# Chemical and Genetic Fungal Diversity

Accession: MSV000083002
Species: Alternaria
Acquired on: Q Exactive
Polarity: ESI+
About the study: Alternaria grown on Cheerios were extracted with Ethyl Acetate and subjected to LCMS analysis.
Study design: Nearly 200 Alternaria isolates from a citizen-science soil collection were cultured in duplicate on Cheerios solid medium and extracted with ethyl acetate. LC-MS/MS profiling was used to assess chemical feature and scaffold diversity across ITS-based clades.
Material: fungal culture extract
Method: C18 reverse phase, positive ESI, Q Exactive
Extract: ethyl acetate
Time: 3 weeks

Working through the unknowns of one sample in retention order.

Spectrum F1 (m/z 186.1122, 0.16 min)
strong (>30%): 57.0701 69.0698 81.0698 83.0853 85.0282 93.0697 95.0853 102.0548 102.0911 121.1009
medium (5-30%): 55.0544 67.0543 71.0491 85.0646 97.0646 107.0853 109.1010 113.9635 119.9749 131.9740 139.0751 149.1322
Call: Ion formula probably C9H16NO3+. Confidence 0.59.
Peak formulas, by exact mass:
  m/z 55.0544 C4H7+ loss of C5H9NO3
  m/z 57.0701 C4H9+ loss of C5H7NO3
  m/z 67.0543 C5H7+ loss of C4H9NO3
  m/z 69.0698 C5H9+ loss of C4H7NO3
  m/z 71.0491 C4H7O+ loss of C5H9NO2
  m/z 81.0698 C6H9+ loss of C3H7NO3
  m/z 83.0853 C6H11+ loss of C3H5NO3
  m/z 85.0282 C4H5O2+ loss of C5H11NO
  m/z 85.0646 C5H9O+ loss of C4H7NO2
  m/z 93.0697 C7H9+ loss of C2H7NO3
  m/z 95.0853 C7H11+ loss of C2H5NO3
  m/z 97.0646 C6H9O+ loss of C3H7NO2
  m/z 102.0548 C4H8NO2+ loss of C5H8O
  m/z 102.0911 C5H12NO+ loss of C4H4O2
  m/z 107.0853 C8H11+ loss of CH5NO3
  m/z 109.1010 C8H13+ loss of CH3NO3
  m/z 139.0751 C8H11O2+ loss of CH5NO

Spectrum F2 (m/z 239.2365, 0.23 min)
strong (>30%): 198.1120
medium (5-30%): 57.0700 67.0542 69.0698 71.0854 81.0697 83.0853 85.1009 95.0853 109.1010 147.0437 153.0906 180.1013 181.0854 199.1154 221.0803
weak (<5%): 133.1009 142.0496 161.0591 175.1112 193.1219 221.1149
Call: Ion formula C16H31O+; adduct and structure open. Much of the strong signal is not assigned to this ion.

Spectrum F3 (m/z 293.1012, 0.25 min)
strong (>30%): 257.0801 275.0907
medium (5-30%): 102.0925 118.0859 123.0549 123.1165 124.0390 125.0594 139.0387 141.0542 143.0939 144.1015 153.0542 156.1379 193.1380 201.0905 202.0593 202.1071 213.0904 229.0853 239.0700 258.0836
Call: Likely Altenuene, COc1cc(O)c2c(c1)C1=CC(O)C(O)CC1(C)OC2=O or a close isomer (C15H16O6, [M+H]+). Confidence 0.73.
Structure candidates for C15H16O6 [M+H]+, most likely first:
  Altenuene, COc1cc(O)c2c(c1)C1=CC(O)C(O)CC1(C)OC2=O, p=0.46
  COc1cc(O)c2c(c1)C1=C(C)CC(O)C(O)C1OC2=O, p=0.03
  other, p=0.51
Peak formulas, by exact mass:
  m/z 125.0594 C7H9O2+ loss of C8H8O4
  m/z 139.0387 C7H7O3+ loss of C8H10O3
  m/z 141.0542 C7H9O3+ loss of C8H8O3
  m/z 153.0542 C8H9O3+ loss of C7H8O3
  m/z 201.0905 C13H13O2+ loss of C2H4O4
  m/z 213.0904 C14H13O2+ loss of CH4O4
  m/z 229.0853 C14H13O3+ loss of CH2O2 + H2O
  m/z 239.0700 C15H11O3+ loss of 3 H2O
  m/z 257.0801 C15H13O4+ loss of 2 H2O
  m/z 275.0907 C15H15O5+ loss of H2O

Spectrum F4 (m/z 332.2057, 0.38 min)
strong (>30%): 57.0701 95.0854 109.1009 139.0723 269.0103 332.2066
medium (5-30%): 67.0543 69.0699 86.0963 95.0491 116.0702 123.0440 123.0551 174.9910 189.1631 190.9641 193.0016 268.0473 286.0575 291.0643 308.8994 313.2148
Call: Ion formula probably C16H30NO6+. This scan alone may not settle the call.

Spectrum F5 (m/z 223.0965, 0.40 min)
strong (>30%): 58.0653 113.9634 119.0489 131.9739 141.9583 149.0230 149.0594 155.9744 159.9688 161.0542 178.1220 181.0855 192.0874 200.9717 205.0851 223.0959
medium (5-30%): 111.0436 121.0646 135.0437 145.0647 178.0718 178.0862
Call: C12H15O4+; most likely C12H14O4 as [M+H]+. No structure assigned.

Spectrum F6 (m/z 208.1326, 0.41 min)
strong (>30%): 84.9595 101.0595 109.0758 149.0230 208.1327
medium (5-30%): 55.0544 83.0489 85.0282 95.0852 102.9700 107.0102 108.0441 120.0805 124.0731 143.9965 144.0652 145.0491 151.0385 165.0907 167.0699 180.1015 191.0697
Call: Ion formula C12H18NO2+; adduct and structure open. This scan alone may not settle the call.

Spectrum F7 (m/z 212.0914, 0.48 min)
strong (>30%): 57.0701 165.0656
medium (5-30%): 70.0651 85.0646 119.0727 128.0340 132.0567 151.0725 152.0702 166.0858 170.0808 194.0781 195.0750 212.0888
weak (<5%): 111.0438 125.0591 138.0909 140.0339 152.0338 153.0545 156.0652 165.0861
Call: Ion formula probably C10H14NO4+. Confidence 0.81.
Peak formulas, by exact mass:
  m/z 57.0701 C4H9+ loss of C6H5NO4
  m/z 70.0651 C4H8N+ loss of C6H6O4
  m/z 85.0646 C5H9O+ loss of C5H5NO3
  m/z 111.0438 C6H7O2+ loss of C4H7NO2
  m/z 125.0591 C7H9O2+ loss of C3H5NO2
  m/z 128.0340 C5H6NO3+ loss of C5H8O
  m/z 140.0339 C6H6NO3+ loss of C4H8O
  m/z 152.0338 C7H6NO3+ loss of C3H8O
  m/z 152.0702 C8H10NO2+ loss of C2H4O2
  m/z 153.0545 C8H9O3+ loss of C2H5NO
  m/z 156.0652 C7H10NO3+ loss of C3H4O
  m/z 166.0858 C9H12NO2+ loss of CH2O2
  m/z 170.0808 C8H12NO3+ loss of C2H2O
  m/z 212.0888 C10H14NO4+ (precursor)

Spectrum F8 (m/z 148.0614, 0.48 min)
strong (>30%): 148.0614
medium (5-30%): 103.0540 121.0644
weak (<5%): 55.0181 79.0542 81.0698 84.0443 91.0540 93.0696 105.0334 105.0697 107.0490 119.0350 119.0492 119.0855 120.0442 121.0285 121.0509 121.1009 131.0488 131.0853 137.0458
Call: Precursor loses HCN to 121.0509. By mass alone: 121.0509 C5H5N4+, 119.0350 C5H3N4+, 107.0490 C7H7O+, 103.0540 C8H7+, 91.0540 C7H7+, 84.0443 C4H6NO+, 81.0698 C6H9+, 79.0542 C6H7+, 55.0181 C3H3O+. Commonly read as 91.0540 (benzyl or tropylium), though other structures fit.
